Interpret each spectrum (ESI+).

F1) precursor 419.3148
strong (>30%): 149.023 85.102 71.086 57.071
weak (<5%): 167.033 150.027 72.090
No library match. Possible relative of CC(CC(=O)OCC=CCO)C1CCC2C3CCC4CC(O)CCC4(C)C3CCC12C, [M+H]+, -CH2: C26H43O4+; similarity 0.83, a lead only. Tentative formulas, best first: C26H43O4+ (score 0.90, explains 61%). Under C26H43O4+: main product ions: 149.023 C8H5O3+, 85.102 C6H13+, 71.086 C5H11+, 57.071 C4H9+. RT = 9.6 min Energy setting: 30.

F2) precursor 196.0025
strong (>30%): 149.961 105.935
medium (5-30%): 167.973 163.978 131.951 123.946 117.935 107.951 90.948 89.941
Likely inorganic or metal-containing ion. (p = 0.80). RT = 9.6 min Energy setting: 30.

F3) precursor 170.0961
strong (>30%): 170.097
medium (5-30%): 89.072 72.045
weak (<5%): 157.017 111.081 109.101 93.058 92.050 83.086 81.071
Composition C12H12N+; not identified further. RT = 9.6 min Energy setting: 30.

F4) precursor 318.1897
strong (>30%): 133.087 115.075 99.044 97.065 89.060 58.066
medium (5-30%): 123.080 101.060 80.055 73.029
Composition C15H28NO6+; not identified further. A better scan would help confirm this. (p = 0.92). RT = 9.6 min Energy setting: 30.
Peak formulas, by exact mass: 133.087 C6H13O3+ | 123.080 C8H11O+ | 115.075 C6H11O2+ | 101.060 C5H9O2+ | 99.044 C5H7O2+ | 97.065 C6H9O+ | 89.060 C4H9O2+ | 73.029 C3H5O2+

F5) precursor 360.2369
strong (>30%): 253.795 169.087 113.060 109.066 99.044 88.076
Best ion formula, uncertain: C18H34NO6+. A better scan would help confirm this. (p = 0.78). RT = 9.6 min Energy setting: 30.
Peak formulas, by exact mass: 169.087 C9H13O3+ | 113.060 C6H9O2+ | 109.066 C7H9O+ | 99.044 C5H7O2+ | 88.076 C4H10NO+

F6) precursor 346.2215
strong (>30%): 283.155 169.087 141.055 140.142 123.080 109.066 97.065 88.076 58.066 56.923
Best ion formula, uncertain: C17H32NO6+. A better scan would help confirm this. (p = 0.80). RT = 9.6 min Energy setting: 30.
Peak formulas, by exact mass: 283.155 C15H23O5+ | 169.087 C9H13O3+ | 141.055 C7H9O3+ | 123.080 C8H11O+ | 109.066 C7H9O+ | 97.065 C6H9O+ | 88.076 C4H10NO+

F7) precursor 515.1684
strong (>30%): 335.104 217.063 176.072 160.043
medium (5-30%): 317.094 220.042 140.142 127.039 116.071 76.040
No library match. Formula: undetermined. By mass alone: 127.039 C6H7O3+, 116.071 C5H10NO2+, 76.040 C2H6NO2+. RT = 9.6 min Energy setting: 30.

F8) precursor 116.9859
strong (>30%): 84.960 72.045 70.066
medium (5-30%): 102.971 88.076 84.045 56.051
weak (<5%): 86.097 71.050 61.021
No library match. Formula: undetermined. Precursor loses CH4O to 84.960. RT = 9.6 min Energy setting: 30.

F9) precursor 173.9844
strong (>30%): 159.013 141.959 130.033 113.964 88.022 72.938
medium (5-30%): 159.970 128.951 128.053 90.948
Likely inorganic or metal-containing ion. (p = 0.80). RT = 9.6 min Energy setting: 30.

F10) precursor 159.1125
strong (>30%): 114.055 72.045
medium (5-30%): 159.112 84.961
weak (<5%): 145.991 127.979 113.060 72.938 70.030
[M+H]+ of C7H14N2O2; best candidate, uncertain: N,N-dimethylmorpholine-4-carboxamide, CN(C)C(=O)N1CCOCC1. (p = 0.55). RT = 9.6 min Energy setting: 30.
Structure candidates for C7H14N2O2 [M+H]+, most likely first: N,N-dimethylmorpholine-4-carboxamide, CN(C)C(=O)N1CCOCC1, p=55% | other, p=45%
Peak formulas, by exact mass: 159.112 C7H15N2O2+ precursor | 114.055 C5H8NO2+ | 72.045 C3H6NO+

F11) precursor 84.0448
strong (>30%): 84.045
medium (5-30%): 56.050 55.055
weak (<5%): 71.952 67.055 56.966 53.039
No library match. Formula: undetermined. Precursor loses CO to 56.050. By mass alone: 56.050 C3H6N+. RT = 9.6 min Energy setting: 30.

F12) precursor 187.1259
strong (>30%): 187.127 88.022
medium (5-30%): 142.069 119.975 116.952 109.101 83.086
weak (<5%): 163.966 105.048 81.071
[M+H]+ of C9H18N2S; best candidate, uncertain: 3-cyclohexyl-1,1-dimethylthiourea, CN(C)C(=S)NC1CCCCC1. (p = 0.60). RT = 9.6 min Energy setting: 30.
Structure candidates for C9H18N2S [M+H]+, most likely first: 3-cyclohexyl-1,1-dimethylthiourea, CN(C)C(=S)NC1CCCCC1, p=60% | other, p=40%
Peak formulas, by exact mass: 187.127 C9H19N2S+ precursor | 142.069 C7H12NS+ | 109.101 C8H13+ | 105.048 C3H9N2S+ | 88.022 C3H6NS+ | 83.086 C6H11+ | 81.071 C6H9+

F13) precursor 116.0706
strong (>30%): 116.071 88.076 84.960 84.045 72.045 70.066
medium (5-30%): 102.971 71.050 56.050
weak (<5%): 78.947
Ion C5H10NO2+, likely [M+H]+ of C5H9NO2; structure open. (p = 0.77). RT = 9.6 min Energy setting: 30.
Peak formulas, by exact mass: 116.071 C5H10NO2+ precursor | 88.076 C4H10NO+ | 84.045 C4H6NO+ | 72.045 C3H6NO+ | 71.050 C4H7O+ | 70.066 C4H8N+ | 56.050 C3H6N+

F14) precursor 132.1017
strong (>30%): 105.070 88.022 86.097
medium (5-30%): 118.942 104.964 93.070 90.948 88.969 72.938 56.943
Composition C6H14NO2+; not identified further. Some main peaks are unassigned, so the spectrum may be mixed. RT = 9.6 min Energy setting: 30.

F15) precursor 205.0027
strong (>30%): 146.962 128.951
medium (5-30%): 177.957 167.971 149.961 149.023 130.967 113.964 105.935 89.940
Likely inorganic or metal-containing ion. (p = 0.80). RT = 9.6 min Energy setting: 30.

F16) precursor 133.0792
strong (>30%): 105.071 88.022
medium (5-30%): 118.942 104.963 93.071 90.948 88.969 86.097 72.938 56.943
Best ion formula, uncertain: C5H13N2S+. Some main peaks are unassigned, so the spectrum may be mixed. RT = 9.6 min Energy setting: 30.

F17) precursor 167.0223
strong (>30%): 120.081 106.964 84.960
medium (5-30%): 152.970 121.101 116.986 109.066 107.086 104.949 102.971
Likely inorganic or metal-containing ion. (p = 0.80). RT = 9.6 min Energy setting: 30.

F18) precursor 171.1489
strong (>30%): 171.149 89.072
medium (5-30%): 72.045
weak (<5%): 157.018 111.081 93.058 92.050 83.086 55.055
[M+H]+ of C9H18N2O; best candidate, uncertain: 3-Cyclohexyl-1,1-dimethylurea, CN(C)C(=O)NC1CCCCC1. (p = 0.66). RT = 9.6 min Energy setting: 30.
Structure candidates for C9H18N2O [M+H]+, most likely first: 3-Cyclohexyl-1,1-dimethylurea, CN(C)C(=O)NC1CCCCC1, p=66% | other, p=34%
Peak formulas, by exact mass: 171.149 C9H19N2O+ precursor | 89.072 C3H9N2O+ | 83.086 C6H11+ | 72.045 C3H6NO+

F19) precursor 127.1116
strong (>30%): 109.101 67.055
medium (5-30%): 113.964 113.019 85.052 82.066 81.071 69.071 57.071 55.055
Best ion formula, uncertain: C8H15O+. This ion alone may not settle the call. (p = 0.89). RT = 9.7 min Energy setting: 30.
Peak formulas, by exact mass: 109.101 C8H13+ | 81.071 C6H9+ | 69.071 C5H9+ | 67.055 C5H7+ | 57.071 C4H9+ | 55.055 C4H7+

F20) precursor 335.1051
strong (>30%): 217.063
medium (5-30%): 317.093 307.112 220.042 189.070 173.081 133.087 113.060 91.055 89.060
Tentatively Penicillin G, CC1(C)SC2C(NC(=O)Cc3ccccc3)C(=O)N2C1C(=O)O or a related isomer (C16H18N2O4S, [M+H]+). RT = 9.7 min Energy setting: 30.

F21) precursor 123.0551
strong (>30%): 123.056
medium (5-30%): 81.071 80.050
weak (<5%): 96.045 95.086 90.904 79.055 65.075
Likely Nicotinamide, NC(=O)c1cccnc1 (C6H6N2O, [M+H]+). Class: Pyridines and derivatives. (p = 0.88). RT = 9.7 min Energy setting: 30.
Structure candidates for C6H6N2O [M+H]+, most likely first: Nicotinamide, NC(=O)c1cccnc1, p=88% | Isonicotinamide, NC(=O)c1ccncc1, p=6% | other, p=6%
Peak formulas, by exact mass: 123.056 C6H7N2O+ precursor | 96.045 C5H6NO+ | 80.050 C5H6N+

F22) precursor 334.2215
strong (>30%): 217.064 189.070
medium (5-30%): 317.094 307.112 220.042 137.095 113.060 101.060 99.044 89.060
Best ion formula, uncertain: C16H32NO6+. The call may need more than this one scan. Some main peaks are unassigned, so the spectrum may be mixed. RT = 9.7 min Energy setting: 30.

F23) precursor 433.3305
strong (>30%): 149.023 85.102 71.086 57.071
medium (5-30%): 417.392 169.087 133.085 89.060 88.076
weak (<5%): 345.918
Ion C27H45O4+, likely [M+H]+ of C27H44O4; structure open. Class: Benzene and substituted derivatives. (p = 0.91). RT = 9.7 min Energy setting: 30.
Structure candidates for C27H44O4 [M+H]+, most likely first: CC(C)CCCCCCCOC(=O)c1ccccc1C(=O)OCCCCCCC(C)C, p=14% | 2-O-decyl 1-O-nonyl benzene-1,2-dicarboxylate, CCCCCCCCCCOC(=O)c1ccccc1C(=O)OCCCCCCCCC, p=9% | other, p=77%
Peak formulas, by exact mass: 169.087 C9H13O3+ | 149.023 C8H5O3+ | 85.102 C6H13+ | 71.086 C5H11+ | 57.071 C4H9+

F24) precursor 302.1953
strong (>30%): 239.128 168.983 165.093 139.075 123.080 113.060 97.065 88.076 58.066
Best ion formula, uncertain: C15H28NO5+. (p = 0.89). RT = 9.7 min Energy setting: 30.
Structure candidates, most likely first: diethyl 2-(2-acetylcyclohexyl)propanedioate, CCOC(=O)C(C(=O)OCC)C1CCCCC1C(C)=O as [M+NH4]+, p=12% | COCCN(CCC(=O)OC)C(=O)C1C(C)OC(C)C1C as [M+H]+, p=4% | other, p=84%
Peak formulas, by exact mass: 239.128 C13H19O4+ | 139.075 C8H11O2+ | 123.080 C8H11O+ | 113.060 C6H9O2+ | 97.065 C6H9O+ | 88.076 C4H10NO+ | 58.066 C3H8N+

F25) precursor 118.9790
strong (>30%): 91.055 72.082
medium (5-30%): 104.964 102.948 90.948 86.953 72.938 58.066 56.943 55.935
Likely inorganic or metal-containing ion. A better scan would help confirm this. (p = 0.78). RT = 9.7 min Energy setting: 30.

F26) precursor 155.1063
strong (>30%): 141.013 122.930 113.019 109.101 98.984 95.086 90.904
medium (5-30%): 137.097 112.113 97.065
Composition C9H15O2+; not identified further. Some main peaks are unassigned, so the spectrum may be mixed. RT = 9.7 min Energy setting: 30.

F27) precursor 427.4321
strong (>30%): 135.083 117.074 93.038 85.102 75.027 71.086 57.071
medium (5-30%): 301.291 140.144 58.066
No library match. Formula: undetermined. By mass alone: 140.144 C9H18N+, 85.102 C6H13+, 71.086 C5H11+. RT = 9.7 min Energy setting: 30.

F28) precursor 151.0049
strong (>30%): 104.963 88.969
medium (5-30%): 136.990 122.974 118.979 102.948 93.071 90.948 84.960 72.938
Likely inorganic or metal-containing ion. (p = 0.80). RT = 9.7 min Energy setting: 30.

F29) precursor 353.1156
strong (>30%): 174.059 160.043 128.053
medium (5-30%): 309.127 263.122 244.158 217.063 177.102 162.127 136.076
[M+H]+ of C16H20N2O5S; best candidate, uncertain: Benzylpenicilloic acid, CC1(C)SC(C(NC(=O)Cc2ccccc2)C(=O)O)NC1C(=O)O. Class: Carboxylic acids and derivatives. (p = 0.53). RT = 9.7 min Energy setting: 30.
Structure candidates for C16H20N2O5S [M+H]+, most likely first: Benzylpenicilloic acid, CC1(C)SC(C(NC(=O)Cc2ccccc2)C(=O)O)NC1C(=O)O, p=53% | CC1(C)C(C(=O)O)N2C(=O)C(NC(=O)Cc3ccccc3)C2[SH]1O, p=8% | other, p=39%
Peak formulas, by exact mass: 309.127 C15H21N2O3S+ | 263.122 C14H19N2OS+ | 244.158 C15H20N2O+• | 177.102 C10H13N2O+ | 174.059 C7H12NO2S+ | 160.043 C6H10NO2S+ | 136.076 C8H10NO+ | 128.053 C6H10NS+

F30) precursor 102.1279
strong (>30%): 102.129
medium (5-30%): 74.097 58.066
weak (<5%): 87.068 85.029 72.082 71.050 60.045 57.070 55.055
Likely Triethylamine, CCN(CC)CC (C6H15N, [M+H]+). Class: Organonitrogen compounds. (p = 0.77). RT = 9.7 min Energy setting: 30.
Structure candidates for C6H15N [M+H]+, most likely first: Triethylamine, CCN(CC)CC, p=77% | other, p=23%
Peak formulas, by exact mass: 102.129 C6H16N+ precursor | 74.097 C4H12N+ | 72.082 C4H10N+ | 58.066 C3H8N+ | 57.070 C4H9+

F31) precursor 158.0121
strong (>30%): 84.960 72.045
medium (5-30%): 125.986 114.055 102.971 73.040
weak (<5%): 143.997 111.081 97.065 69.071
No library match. Formula: undetermined. RT = 9.7 min Energy setting: 30.

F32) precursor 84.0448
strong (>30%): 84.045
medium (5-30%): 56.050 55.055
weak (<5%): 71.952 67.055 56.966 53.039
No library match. Formula: undetermined. Precursor loses CO to 56.050. By mass alone: 56.050 C3H6N+. RT = 9.8 min Energy setting: 30.

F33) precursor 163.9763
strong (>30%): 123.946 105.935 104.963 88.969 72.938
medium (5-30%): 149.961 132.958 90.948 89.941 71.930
Likely inorganic or metal-containing ion. (p = 0.80). RT = 9.8 min Energy setting: 30.

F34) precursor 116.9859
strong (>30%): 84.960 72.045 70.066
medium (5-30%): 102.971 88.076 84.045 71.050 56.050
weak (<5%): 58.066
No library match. Formula: undetermined. Precursor loses CH4O to 84.960. RT = 9.8 min Energy setting: 30.

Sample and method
Organism: Homo sapiens
Mass spectrometer: Agilent 6545 QTOF
Genotype: control (empty vector)
Strain: MDA-MB-231
Material: breast cancer cells
Extract: 80% methanol
Sample: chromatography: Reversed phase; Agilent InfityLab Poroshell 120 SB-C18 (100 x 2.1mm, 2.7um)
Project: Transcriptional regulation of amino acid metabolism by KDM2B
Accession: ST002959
